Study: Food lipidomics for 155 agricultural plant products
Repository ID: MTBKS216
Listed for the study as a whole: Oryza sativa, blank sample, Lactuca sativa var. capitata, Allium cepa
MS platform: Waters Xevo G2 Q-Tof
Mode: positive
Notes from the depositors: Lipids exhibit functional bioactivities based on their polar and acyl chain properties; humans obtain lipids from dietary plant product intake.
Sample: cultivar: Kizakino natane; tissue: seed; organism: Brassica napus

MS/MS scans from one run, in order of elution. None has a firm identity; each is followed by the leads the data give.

{"Spectrum": 1, "Ce": 20, "Pepmass": 972.8921, "RetentionTimeS": 626, "mz": [673.6124, 603.5452, 674.6092, 604.5376, 603.5194, 972.9033, 675.6255, 674.6487, 605.5319, 675.6000, 265.2477, 247.2198, 689.6245, 335.3422, 956.8896], "height": [10000, 4944, 4465, 2477, 2007, 1411, 1021, 903, 609, 575, 352, 310, 299, 279, 225], "ann": ["C44H81O4+", "", "C43H80NO4+", "", "C38H69NO4+•", "precursor", "C44H83O4+", "C44H84NO3+", "", "", "", "", "", "", ""]}
ID: Ion formula C62H118NO6+; adduct and structure open. Likely class: Glycerolipids. This scan alone may not settle the call. (p = 0.97)

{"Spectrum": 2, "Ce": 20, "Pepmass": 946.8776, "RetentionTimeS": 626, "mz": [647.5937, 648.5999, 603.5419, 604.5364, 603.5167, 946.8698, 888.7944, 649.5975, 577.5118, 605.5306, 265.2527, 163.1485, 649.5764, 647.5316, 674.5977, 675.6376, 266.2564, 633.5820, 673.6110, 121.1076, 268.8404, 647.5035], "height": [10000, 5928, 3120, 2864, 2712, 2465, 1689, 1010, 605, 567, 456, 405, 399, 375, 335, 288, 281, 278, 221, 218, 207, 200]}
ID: Ion formula C60H116NO6+; adduct and structure open. This scan alone may not settle the call.

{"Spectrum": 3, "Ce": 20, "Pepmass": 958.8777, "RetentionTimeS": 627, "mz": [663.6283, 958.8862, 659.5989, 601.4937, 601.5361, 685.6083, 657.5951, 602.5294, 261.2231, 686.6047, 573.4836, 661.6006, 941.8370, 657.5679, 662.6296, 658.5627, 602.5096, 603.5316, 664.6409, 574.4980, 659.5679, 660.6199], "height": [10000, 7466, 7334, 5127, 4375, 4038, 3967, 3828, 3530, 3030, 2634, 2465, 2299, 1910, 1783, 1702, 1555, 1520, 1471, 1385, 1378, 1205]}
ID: Ion formula C61H116NO6+; adduct and structure open. This scan alone may not settle the call.

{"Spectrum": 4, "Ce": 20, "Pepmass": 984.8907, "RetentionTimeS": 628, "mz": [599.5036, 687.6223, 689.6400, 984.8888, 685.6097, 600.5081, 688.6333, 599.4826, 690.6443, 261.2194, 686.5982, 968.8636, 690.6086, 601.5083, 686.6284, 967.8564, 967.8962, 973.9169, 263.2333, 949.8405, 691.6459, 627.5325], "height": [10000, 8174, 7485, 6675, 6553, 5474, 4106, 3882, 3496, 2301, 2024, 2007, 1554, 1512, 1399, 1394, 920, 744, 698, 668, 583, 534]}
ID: Ion formula C63H118NO6+; adduct and structure open.

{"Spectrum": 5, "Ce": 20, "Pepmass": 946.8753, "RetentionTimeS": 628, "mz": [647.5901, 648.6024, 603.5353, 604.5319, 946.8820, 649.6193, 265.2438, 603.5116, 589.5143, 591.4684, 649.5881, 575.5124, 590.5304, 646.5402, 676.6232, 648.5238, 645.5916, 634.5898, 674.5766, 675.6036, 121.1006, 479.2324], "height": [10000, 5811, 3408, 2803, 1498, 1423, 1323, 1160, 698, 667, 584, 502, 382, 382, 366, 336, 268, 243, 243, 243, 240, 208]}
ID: Ion formula C60H116NO6+; adduct and structure open. This scan alone may not settle the call.

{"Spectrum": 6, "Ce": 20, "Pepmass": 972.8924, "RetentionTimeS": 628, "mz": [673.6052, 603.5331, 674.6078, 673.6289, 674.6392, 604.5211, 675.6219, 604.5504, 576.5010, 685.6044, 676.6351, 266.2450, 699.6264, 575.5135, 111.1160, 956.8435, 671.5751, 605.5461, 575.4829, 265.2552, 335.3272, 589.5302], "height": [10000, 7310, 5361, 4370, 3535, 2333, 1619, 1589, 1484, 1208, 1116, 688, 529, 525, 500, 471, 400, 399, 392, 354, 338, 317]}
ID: Ion formula C62H118NO6+; adduct and structure open. This scan alone may not settle the call.

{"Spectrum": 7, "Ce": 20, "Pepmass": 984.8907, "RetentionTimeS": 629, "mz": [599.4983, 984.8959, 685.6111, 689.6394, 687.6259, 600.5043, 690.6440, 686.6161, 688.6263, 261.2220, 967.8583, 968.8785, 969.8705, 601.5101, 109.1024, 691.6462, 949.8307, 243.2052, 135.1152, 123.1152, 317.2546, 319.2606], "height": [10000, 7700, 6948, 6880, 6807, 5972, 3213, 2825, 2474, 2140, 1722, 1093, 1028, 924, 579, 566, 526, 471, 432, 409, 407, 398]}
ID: Ion formula C63H118NO6+; adduct and structure open. This scan alone may not settle the call.

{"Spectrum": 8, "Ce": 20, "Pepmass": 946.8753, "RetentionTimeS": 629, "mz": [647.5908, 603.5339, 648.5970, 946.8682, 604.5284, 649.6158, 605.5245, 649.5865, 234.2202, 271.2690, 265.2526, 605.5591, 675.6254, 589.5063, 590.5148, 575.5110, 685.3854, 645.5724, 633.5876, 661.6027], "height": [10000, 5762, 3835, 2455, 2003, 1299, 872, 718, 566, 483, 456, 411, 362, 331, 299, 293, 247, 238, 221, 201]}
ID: Ion formula C60H116NO6+; adduct and structure open. This scan alone may not settle the call.

{"Spectrum": 9, "Ce": 20, "Pepmass": 972.8897, "RetentionTimeS": 629, "mz": [603.5301, 673.6039, 673.6355, 674.6083, 604.5215, 972.8936, 675.6252, 674.5755, 604.5415, 125.1326, 265.2526, 696.6544, 674.6485, 121.1100, 956.8867, 605.5450, 335.3209, 671.6064, 675.5871, 955.8630, 676.6169, 956.8540], "height": [10000, 7876, 4702, 4009, 3596, 3176, 2917, 2051, 1801, 1259, 1129, 1028, 984, 952, 897, 833, 742, 727, 727, 627, 609, 597], "ann": ["", "C43H79NO4+•", "C41H85O6+", "C43H80NO4+", "", "precursor", "C44H83O4+", "C42H76NO5+", "C39H72O4+•", "C9H17+", "C18H33O+", "C43H86NO5+", "C44H84NO3+", "", "", "", "", "", "", "C62H115O6+ loss of NH3", "", ""]}
ID: Ion formula C62H118NO6+; adduct and structure open. Likely class: Glycerolipids. (p = 0.98)

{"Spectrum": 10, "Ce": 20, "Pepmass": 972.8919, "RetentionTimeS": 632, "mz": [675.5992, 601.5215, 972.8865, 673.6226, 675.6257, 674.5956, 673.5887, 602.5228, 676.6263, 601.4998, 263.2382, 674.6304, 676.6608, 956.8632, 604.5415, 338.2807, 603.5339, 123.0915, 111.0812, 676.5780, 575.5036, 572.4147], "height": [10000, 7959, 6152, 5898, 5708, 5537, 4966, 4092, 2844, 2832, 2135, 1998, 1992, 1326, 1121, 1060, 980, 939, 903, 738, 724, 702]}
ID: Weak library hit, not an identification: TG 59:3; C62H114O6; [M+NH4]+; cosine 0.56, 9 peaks. No formula scored well. Small ions: 123.0915 C7H11N2+, 111.0812 C7H11O+.

{"Spectrum": 11, "Ce": 20, "Pepmass": 984.8921, "RetentionTimeS": 632, "mz": [599.4971, 689.6415, 685.6115, 984.8958, 600.5099, 686.6063, 690.6501, 687.6317, 261.2248, 690.6264, 967.8501, 686.6404, 687.6016, 167.1009, 149.1327, 688.6451, 601.5126, 688.5887, 688.6187, 691.6350, 121.1046, 968.8553], "height": [10000, 6553, 5991, 4417, 3459, 3191, 3120, 3054, 2009, 1766, 865, 817, 767, 755, 731, 685, 652, 642, 640, 610, 501, 481], "ann": ["", "C45H85O4+", "C45H81O4+", "precursor", "C39H68O4+•", "C44H80NO4+", "", "C45H83O4+", "", "", "", "", "", "", "C11H17+", "C41H86NO6+", "", "C43H78NO5+", "", "", "", ""]}
ID: Ion formula C63H118NO6+; adduct and structure open. Likely class: Glycerolipids. (p = 1.00)

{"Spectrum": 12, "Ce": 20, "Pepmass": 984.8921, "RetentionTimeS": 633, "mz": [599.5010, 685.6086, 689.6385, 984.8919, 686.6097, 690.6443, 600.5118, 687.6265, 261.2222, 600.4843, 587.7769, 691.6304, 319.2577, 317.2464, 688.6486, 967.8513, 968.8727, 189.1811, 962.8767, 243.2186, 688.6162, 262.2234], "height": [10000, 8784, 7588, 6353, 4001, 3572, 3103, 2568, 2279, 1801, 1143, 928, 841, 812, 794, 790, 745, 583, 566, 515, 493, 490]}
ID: Ion formula C63H118NO6+; adduct and structure open.

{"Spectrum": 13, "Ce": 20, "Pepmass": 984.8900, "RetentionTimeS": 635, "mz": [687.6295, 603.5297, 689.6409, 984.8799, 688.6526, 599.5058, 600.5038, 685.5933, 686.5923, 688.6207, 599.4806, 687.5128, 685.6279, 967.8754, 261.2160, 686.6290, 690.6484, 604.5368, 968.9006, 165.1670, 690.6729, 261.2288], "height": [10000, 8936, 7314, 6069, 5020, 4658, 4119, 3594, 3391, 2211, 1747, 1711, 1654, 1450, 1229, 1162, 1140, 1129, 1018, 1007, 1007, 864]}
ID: Ion formula C63H118NO6+; adduct and structure open. This scan alone may not settle the call.

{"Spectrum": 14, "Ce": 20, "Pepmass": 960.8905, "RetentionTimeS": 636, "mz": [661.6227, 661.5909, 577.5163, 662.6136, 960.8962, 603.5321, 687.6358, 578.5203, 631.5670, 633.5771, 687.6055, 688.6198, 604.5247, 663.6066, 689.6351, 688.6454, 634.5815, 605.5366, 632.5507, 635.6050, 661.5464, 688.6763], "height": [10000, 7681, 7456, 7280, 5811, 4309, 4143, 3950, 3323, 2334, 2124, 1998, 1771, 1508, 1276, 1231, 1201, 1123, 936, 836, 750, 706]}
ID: Ion formula C61H118NO6+; adduct and structure open. This scan alone may not settle the call.

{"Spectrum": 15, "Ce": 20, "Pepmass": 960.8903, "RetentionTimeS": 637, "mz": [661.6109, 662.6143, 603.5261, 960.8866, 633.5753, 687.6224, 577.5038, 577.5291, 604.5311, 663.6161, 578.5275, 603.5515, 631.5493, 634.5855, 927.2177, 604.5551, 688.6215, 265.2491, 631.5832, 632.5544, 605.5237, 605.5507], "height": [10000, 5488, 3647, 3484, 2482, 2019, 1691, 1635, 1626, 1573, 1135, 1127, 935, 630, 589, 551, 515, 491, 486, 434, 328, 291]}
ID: Ion formula C61H118NO6+; adduct and structure open. This scan alone may not settle the call.

{"Spectrum": 16, "Ce": 20, "Pepmass": 972.8884, "RetentionTimeS": 637, "mz": [601.5143, 675.6185, 673.6210, 972.8958, 602.5223, 674.6011, 674.6263, 676.6339, 676.6117, 263.2217, 149.1395, 444.1159, 687.6160, 445.8090, 675.5802, 245.2377, 676.6801, 137.1327, 677.6078, 609.0492, 674.5448, 575.5041], "height": [10000, 8843, 8647, 5728, 5566, 3887, 3135, 2749, 2666, 1542, 1161, 1133, 571, 547, 547, 539, 511, 509, 501, 463, 455, 409], "ann": ["", "C43H81NO4+•", "", "precursor", "", "", "", "", "", "C14H31O4+", "", "", "", "", "", "", "", "C10H17+", "C43H81O5+", "", "", "C37H67O4+"]}
ID: Ion formula C62H118NO6+; adduct and structure open. Likely class: Glycerolipids. This scan alone may not settle the call. (p = 0.95)

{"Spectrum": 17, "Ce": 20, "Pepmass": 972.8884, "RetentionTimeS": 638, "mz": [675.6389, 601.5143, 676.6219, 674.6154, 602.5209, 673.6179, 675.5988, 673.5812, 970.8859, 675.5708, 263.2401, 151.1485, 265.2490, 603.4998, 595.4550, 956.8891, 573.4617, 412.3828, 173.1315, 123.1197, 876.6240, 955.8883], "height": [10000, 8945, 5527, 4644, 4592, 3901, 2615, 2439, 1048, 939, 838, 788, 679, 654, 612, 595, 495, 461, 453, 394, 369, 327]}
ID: Ion formula C62H118NO6+; adduct and structure open. This scan alone may not settle the call.

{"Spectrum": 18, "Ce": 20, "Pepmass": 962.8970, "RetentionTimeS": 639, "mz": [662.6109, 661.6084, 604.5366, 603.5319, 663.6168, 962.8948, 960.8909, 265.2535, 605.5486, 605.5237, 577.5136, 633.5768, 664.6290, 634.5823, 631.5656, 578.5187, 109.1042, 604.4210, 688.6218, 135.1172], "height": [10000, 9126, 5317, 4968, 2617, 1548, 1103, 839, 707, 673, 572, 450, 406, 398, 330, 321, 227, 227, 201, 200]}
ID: Ion formula C61H118NO6+; adduct and structure open. What was isolated is the M+2 isotope of that ion.

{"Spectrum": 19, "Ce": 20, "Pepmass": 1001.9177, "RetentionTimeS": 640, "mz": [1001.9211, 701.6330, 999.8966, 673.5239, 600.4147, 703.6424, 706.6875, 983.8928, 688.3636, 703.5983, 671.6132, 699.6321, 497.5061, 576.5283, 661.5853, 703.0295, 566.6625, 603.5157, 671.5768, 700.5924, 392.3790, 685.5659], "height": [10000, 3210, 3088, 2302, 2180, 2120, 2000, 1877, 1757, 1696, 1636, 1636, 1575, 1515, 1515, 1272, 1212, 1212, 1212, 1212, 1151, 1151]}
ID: Ion formula C63H121N2O6+; adduct and structure open. This ion alone may not settle the call.

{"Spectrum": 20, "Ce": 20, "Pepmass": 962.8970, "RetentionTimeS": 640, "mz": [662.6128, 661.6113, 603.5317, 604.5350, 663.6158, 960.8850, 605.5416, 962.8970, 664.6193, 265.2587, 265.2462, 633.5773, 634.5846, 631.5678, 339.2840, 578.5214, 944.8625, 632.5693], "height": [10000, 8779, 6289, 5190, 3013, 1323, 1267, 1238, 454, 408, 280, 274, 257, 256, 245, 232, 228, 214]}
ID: Ion formula C61H118NO6+; adduct and structure open. What was isolated is the M+2 isotope of that ion.

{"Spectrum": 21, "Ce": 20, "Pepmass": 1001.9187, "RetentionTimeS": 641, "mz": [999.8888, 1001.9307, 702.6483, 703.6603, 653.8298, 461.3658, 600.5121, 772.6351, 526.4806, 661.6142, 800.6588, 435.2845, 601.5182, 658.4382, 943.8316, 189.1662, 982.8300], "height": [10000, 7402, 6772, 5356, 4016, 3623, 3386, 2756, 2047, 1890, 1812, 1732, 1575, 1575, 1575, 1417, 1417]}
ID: Ion formula C63H121N2O6+; adduct and structure open. This ion alone may not settle the call.

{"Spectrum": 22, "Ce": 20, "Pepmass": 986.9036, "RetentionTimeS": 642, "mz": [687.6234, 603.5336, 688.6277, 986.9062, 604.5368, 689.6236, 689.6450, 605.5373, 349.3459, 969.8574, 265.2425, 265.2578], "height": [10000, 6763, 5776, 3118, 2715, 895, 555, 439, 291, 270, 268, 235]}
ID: Ion formula C63H120NO6+; adduct and structure open.
